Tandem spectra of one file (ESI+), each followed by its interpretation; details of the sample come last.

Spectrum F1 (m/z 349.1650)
strong (>30%): 43.0173 [C2H3O+] 155.0857 [C12H11+]
medium (5-30%): 43.0533 [C3H7+] 105.0694 [C8H9+] 115.0531 [C9H7+] 117.0694 [C9H9+] 128.0611 [C10H8+•] 129.0696 [C10H9+] 130.0783 131.0853 [C10H11+] 143.0850 [C11H11+] 144.0920 145.1006 [C11H13+] 153.0696 [C12H9+] 154.0773 157.0637 [C11H9O+] 158.0717 [C11H10O+•] 171.0800 [C12H11O+] 172.0872 [C12H12O+•] 173.0942 201.0901 [C13H13O2+]
weak (<5%): 93.0692 116.0623 127.0534 142.0771 145.0639 147.0800 156.0907
Annotation: The ion is C19H25O6+. This scan alone may not settle the call. (p = 0.92). Elutes at 159 s.

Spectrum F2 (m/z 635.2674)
strong (>30%): 575.2461 635.2679 [C30H44NaO13+ (precursor)]
medium (5-30%): 387.1418 475.1939
weak (<5%): 142.0783 147.0811 183.0786 255.1002 [C16H15O3+] 262.1136 281.1154 286.1193 299.0874 343.1492 352.1450 457.1807 476.1971 487.1932 [C24H32NaO9+] 535.2159 575.3644 576.2496
Annotation: Ion C30H44NaO13+, likely [M+Na]+ of C30H44O13; structure open. Likely class: Carboxylic acids and derivatives. (p = 0.74). Elutes at 160 s.

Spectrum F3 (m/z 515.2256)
strong (>30%): 142.0771 [C11H10+•] 157.1007 [C12H13+]
medium (5-30%): 83.0098 [C2H4NaO2+] 129.0696 [C10H9+] 158.1050
weak (<5%): 41.0369 56.0485 111.0403 121.0648 133.1005 134.1036 141.0696 142.1221 143.0798 146.0716 147.1158 157.1477 157.1663 157.1952 171.1160 197.0551 221.0285 228.9775 249.0868 [C15H14NaO2+] 277.1812 355.1488 368.2184 475.3724
Annotation: Ion C26H36NaO9+, likely [M+Na]+ of C26H36O9; structure open. Another ion of the same compound would help confirm this. (p = 0.77). Elutes at 161 s.

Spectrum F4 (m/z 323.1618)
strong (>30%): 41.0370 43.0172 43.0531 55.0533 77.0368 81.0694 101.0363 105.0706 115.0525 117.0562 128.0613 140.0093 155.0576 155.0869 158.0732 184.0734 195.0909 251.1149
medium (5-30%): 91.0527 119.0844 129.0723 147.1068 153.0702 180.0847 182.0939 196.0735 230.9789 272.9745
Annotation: Fragments with one fitting formula: 153.0702 C12H9+, 81.0694 C6H9+, 43.0172 C2H3O+. No confident formula. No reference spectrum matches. Elutes at 161 s.

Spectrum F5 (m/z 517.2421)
strong (>30%): 142.0776 [C11H10+•] 157.1007 [C12H13+]
medium (5-30%): 83.0098 [C2H4NaO2+] 129.0699 [C10H9+] 141.0698 [C11H9+] 158.1050 249.0878 [C15H14NaO2+]
weak (<5%): 67.0530 105.0696 111.0049 111.0416 [C4H8NaO2+] 115.0529 133.1013 143.0809 155.0850 156.0928 157.1622 171.1162 181.0998
Annotation: Ion C26H38NaO9+, likely [M+Na]+ of C26H38O9; structure open. Another ion of the same compound would help confirm this. (p = 0.83). Elutes at 165 s.

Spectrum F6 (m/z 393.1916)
strong (>30%): 215.1066 [C14H15O2+] 259.0962 [C15H15O4+] 277.1068 [C15H17O5+] 349.1642 [C19H25O6+ (C2H4O lost)] 393.1902 [C21H29O7+ (precursor)]
medium (5-30%): 43.0174 [C2H3O+] 71.0852 [C5H11+] 99.0803 [C6H11O+] 137.1319 [C10H17+] 143.0853 [C11H11+] 147.0796 [C10H11O+] 161.0957 [C11H13O+] 171.0795 [C12H11O+] 185.0600 [C12H9O2+] 187.1114 [C13H15O+] 189.0905 [C12H13O2+] 199.0744 [C13H11O2+] 203.1052 [C13H15O2+] 205.0851 [C12H13O3+] 213.0904 [C14H13O2+] 217.0862 [C13H13O3+] 231.1008 [C14H15O3+] 233.0805 [C13H13O4+] 233.1163 [C14H17O3+] 241.0859 249.1111 [C14H17O4+] 251.0905 [C13H15O5+] 295.1174 [C15H19O6+ (C6H10O lost)]
Annotation: Ion C21H29O7+, likely [M+H]+ of C21H28O7; structure open. (p = 0.81). Elutes at 165 s.

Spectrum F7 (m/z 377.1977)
strong (>30%): 81.0694 [C6H9+] 137.1322 [C10H17+]
medium (5-30%): 57.0692 [C4H9+] 95.0854 [C7H11+] 109.1008 [C8H13+] 139.0389 [C7H7O3+] 177.0181 [C9H5O4+] 181.0495 [C9H9O4+] 209.0441 [C10H9O5+] 211.1478 [C16H19+] 285.1485 [C18H21O3+ (C3H8O3 lost)]
weak (<5%): 69.0695 135.1160 [C10H15+] 138.1354 149.0230 [C8H5O3+] 149.0591 175.0746 177.0538 177.1268 189.0901 201.0907 205.1220 215.0701 217.0856 229.0858 239.1427 257.1535 [C17H21O2+] 267.1372
Annotation: Ion C21H29O6+, likely [M+H]+ of C21H28O6; structure open. (p = 0.74). Elutes at 167 s.

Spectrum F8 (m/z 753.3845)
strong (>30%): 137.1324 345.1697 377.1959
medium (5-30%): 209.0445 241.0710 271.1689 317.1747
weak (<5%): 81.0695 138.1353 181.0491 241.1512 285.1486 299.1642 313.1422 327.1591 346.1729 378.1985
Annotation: Ranked ion formulas (unconfirmed): C42H57O12+ (93% of fragment height). Top candidate: [M+H]+ of C42H56O12. Assuming C42H57O12+: fragment formulas: 377.1959 C21H29O6+, 345.1697 C20H25O5+, 317.1747 C19H25O4+, 271.1689 C18H23O2+, 241.0710 C11H13O6+, 209.0445 C10H9O5+, 137.1324 C10H17+. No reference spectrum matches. Elutes at 169 s.

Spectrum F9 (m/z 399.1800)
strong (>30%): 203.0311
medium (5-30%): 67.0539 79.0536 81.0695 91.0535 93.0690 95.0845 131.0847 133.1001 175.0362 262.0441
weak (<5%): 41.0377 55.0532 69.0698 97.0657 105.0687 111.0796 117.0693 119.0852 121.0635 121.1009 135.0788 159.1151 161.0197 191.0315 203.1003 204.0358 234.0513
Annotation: Ion formula probably C23H27O6+. Much of the strong signal is not assigned to this ion. Elutes at 171 s.

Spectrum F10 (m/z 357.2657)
strong (>30%): 357.2632 [C20H37O5+ (precursor)]
medium (5-30%): 205.1940 [C15H25+] 223.2046 [C15H27O+] 269.2110 [C16H29O3+ (C4H8O2 lost)] 283.2265 [C17H31O3+ (C3H6O2 lost)]
weak (<5%): 55.0537 [C4H7+] 57.0689 [C4H9+] 67.0536 [C5H7+] 69.0692 [C5H9+] 81.0687 [C6H9+] 83.0855 [C6H11+] 95.0850 [C7H11+] 97.1005 [C7H13+] 107.0845 [C8H11+] 109.1007 [C8H13+] 111.0799 [C7H11O+] 121.1004 [C9H13+] 123.1165 [C9H15+] 125.0961 [C8H13O+] 133.1012 [C10H13+] 135.1162 [C10H15+] 149.1320 [C11H17+] 215.1783 233.1892 251.1999 [C16H27O2+] 255.2308 [C16H31O2+] 270.2137 325.2372 [C19H33O4+ (CH4O lost)]
Annotation: Ion C20H37O5+, likely [M+H]+ of C20H36O5; structure open. This scan alone may not settle the call. (p = 0.86). Elutes at 171 s.

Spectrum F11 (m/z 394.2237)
strong (>30%): 81.0694 [C6H9+] 95.0848 [C7H11+] 139.0384 [C7H7O3+]
medium (5-30%): 41.0379 [C3H5+] 43.0534 [C3H7+] 55.0533 [C4H7+] 57.0693 [C4H9+] 67.0536 [C5H7+] 69.0696 [C5H9+] 93.0688 [C7H9+] 107.0852 [C8H11+] 109.1008 [C8H13+] 121.0279 [C7H5O2+] 135.1160 [C10H15+] 137.1318 [C10H17+] 147.0798 [C10H11O+] 149.0226 [C8H5O3+] 149.0592 [C9H9O2+] 175.0752 [C11H11O2+] 181.0484 [C9H9O4+] 201.0912 [C13H13O2+]
weak (<5%): 93.0329 [C6H5O+] 105.0701 [C8H9+] 111.0441 [C6H7O2+] 121.0638 [C8H9O+] 147.0429 [C9H7O2+] 159.0795 [C11H11O+] 171.0785
Annotation: Ion formula probably C21H32NO6+. Another ion of the same compound would help confirm this. (p = 0.53). Elutes at 172 s.

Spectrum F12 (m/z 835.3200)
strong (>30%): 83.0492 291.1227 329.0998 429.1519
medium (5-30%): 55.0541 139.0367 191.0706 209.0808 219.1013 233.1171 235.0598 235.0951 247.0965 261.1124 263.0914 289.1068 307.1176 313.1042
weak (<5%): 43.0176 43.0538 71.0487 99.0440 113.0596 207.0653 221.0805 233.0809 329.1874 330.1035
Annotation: Fragments with one fitting formula: 83.0492 C5H7O+, 55.0541 C4H7+. No confident formula. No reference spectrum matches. Elutes at 172 s.

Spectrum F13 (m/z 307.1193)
strong (>30%): 43.0174 [C2H3O+] 133.0647 [C9H9O+] 191.0703 [C11H11O3+]
medium (5-30%): 43.0534 [C3H7+] 57.0333 [C3H5O+] 71.0490 [C4H7O+] 99.0438 [C5H7O2+] 105.0698 [C8H9+] 109.0646 [C7H9O+] 113.0597 [C6H9O2+] 137.0595 [C8H9O2+] 149.0595 [C9H9O2+] 151.0751 [C9H11O2+] 161.0597 [C10H9O2+] 161.0957 [C11H13O+] 165.0545 [C9H9O3+] 176.0467 177.0547 [C10H9O3+] 179.0702 [C10H11O3+] 189.0910 [C12H13O2+] 203.1066 [C13H15O2+] 207.0653 [C11H11O4+] 209.0807 [C11H13O4+ (C5H6O2 lost)] 217.0859 [C13H13O3+ (C3H6O3 lost)] 219.1012 [C13H15O3+ (C3H4O3 lost)]
weak (<5%): 115.0538 [C9H7+] 121.0642 [C8H9O+] 147.0434 [C9H7O2+]
Annotation: Ion formula probably C16H19O6+. This scan alone may not settle the call. (p = 0.75). Elutes at 172 s.

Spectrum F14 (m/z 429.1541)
strong (>30%): 83.0489 [C5H7O+]
medium (5-30%): 43.0176 [C2H3O+] 43.0539 [C3H7+] 55.0540 [C4H7+] 99.0438 [C5H7O2+] 191.0697 [C11H11O3+] 207.0647 [C11H11O4+] 209.0806 [C11H13O4+] 219.1010 [C13H15O3+] 233.1174 [C14H17O3+] 235.0600 [C12H11O5+] 235.0949 [C13H15O4+] 247.0961 [C14H15O4+] 261.1115 [C15H17O4+] 291.1224 [C16H19O5+] 329.0995 [C16H18NaO6+]
weak (<5%): 57.0333 113.0594 [C6H9O2+] 137.0595 165.0540 177.0547 189.0903 217.0851 221.0803 233.0805 263.0913 [C14H15O5+] 289.1054 313.1041 [C16H18NaO5+]
Annotation: Ion C21H26NaO8+, likely [M+Na]+ of C21H26O8; structure open. (p = 0.81). Elutes at 173 s.

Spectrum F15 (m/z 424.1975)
strong (>30%): 43.0176 [C2H3O+] 43.0538 [C3H7+] 83.0492 [C5H7O+] 99.0438 [C5H7O2+] 191.0706 [C11H11O3+] 207.0651 [C11H11O4+] 209.0808 [C11H13O4+] 219.1013 [C13H15O3+] 233.1167 [C14H17O3+] 235.0600 [C12H11O5+] 235.0950 [C13H15O4+] 247.0965 [C14H15O4+] 263.0913 [C14H15O5+]
medium (5-30%): 55.0535 [C4H7+] 57.0335 [C3H5O+] 71.0487 [C4H7O+] 113.0594 [C6H9O2+] 133.0649 [C9H9O+] 137.0601 [C8H9O2+] 177.0552 179.0709 189.0904 [C12H13O2+] 205.0856 [C12H13O3+] 207.0990 217.0850 [C13H13O3+] 233.0810 [C13H13O4+] 261.1122 [C15H17O4+] 289.1072 [C16H17O5+]
Annotation: Ion C21H30NO8+, likely [M+NH4]+ of C21H26O8; structure open. This scan alone may not settle the call. (p = 0.72). Elutes at 173 s.

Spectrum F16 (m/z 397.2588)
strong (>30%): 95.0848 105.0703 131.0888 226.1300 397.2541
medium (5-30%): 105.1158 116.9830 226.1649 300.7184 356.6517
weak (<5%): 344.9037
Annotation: Fragments with one fitting formula: 105.0703 C8H9+, 95.0848 C7H11+. No confident formula. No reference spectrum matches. Elutes at 177 s.

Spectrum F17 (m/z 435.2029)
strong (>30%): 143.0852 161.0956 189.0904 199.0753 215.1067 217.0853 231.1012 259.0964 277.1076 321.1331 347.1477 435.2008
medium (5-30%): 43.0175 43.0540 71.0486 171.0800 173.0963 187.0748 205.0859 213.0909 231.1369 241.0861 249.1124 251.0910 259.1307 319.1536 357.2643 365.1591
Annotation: Likely calcium adduct ion: CaC17H35N2O8+. (p = 0.58). Elutes at 177 s.

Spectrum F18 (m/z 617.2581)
strong (>30%): 281.1144 [C16H18NaO3+] 457.1833 557.2352 [C28H38NaO10+ (C2H4O2 lost)] 617.2570 [C30H42NaO12+ (precursor)]
medium (5-30%): 83.0487 [C5H7O+] 161.0959 [C11H13O+] 189.0905 [C12H13O2+] 231.1010 [C14H15O3+] 237.0877 [C14H14NaO2+] 277.1065 [C15H17O5+] 281.0771 [C15H14NaO4+] 325.1399 [C18H22NaO4+] 341.1358 [C18H22NaO5+] 369.1307 387.1408 [C19H24NaO7+] 469.1830 [C24H30NaO8+] 517.2035
weak (<5%): 111.0421 [C4H8NaO2+] 143.0851 [C11H11+] 171.0791 [C12H11O+] 193.0621 [C12H10NaO+] 213.0901 [C14H13O2+] 215.1064 [C14H15O2+] 253.0835 [C14H14NaO3+] 293.1148 [C17H18NaO3+] 347.1478 [C19H23O6+] 413.1946 [C24H29O6+] 458.1868
Annotation: [M+Na]+ of C30H42O12, probably CC=C(C)C(=O)OC1C(C)=C2C(C1OC(=O)CCC)C(C)(OC(C)=O)CC(OC(=O)CCC)C1(O)C2OC(=O)C1(C)O. (p = 0.71). Elutes at 178 s.
Chance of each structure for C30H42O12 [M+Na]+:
CC=C(C)C(=O)OC1C(C)=C2C(C1OC(=O)CCC)C(C)(OC(C)=O)CC(OC(=O)CCC)C1(O)C2OC(=O)C1(C)O 0.71
not listed 0.29

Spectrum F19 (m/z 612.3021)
strong (>30%): 435.2012 [C23H31O8+]
medium (5-30%): 83.0486 [C5H7O+] 143.0849 [C11H11+] 161.0958 [C11H13O+] 217.0847 [C13H13O3+] 231.1015 [C14H15O3+] 259.0965 [C15H15O4+] 277.1068 [C15H17O5+] 319.1541 [C18H23O5+] 347.1484 [C19H23O6+] 365.1594 [C19H25O7+] 447.2011 [C24H31O8+] 495.2220 [C25H35O10+] 535.2542 [C28H39O10+ (C2H7NO2 lost)]
weak (<5%): 71.0489 173.0952 189.0902 [C12H13O2+] 199.0746 205.0847 215.1067 [C14H15O2+] 231.1370 [C15H19O2+] 271.1325 321.1326 359.1482 359.1830 436.2032 465.2132 612.3007 [C30H46NO12+ (precursor)]
Annotation: [M+NH4]+ of C30H42O12, probably CC=C(C)C(=O)OC1C(C)=C2C(C1OC(=O)CCC)C(C)(OC(C)=O)CC(OC(=O)CCC)C1(O)C2OC(=O)C1(C)O. (p = 0.72). Elutes at 179 s.
Chance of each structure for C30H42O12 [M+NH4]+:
CC=C(C)C(=O)OC1C(C)=C2C(C1OC(=O)CCC)C(C)(OC(C)=O)CC(OC(=O)CCC)C1(O)C2OC(=O)C1(C)O 0.72
not listed 0.28

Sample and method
Source: Thapsia garganica
Preparation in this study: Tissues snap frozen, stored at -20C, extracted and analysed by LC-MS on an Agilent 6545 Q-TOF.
Title: Thapsia Chemical Defense
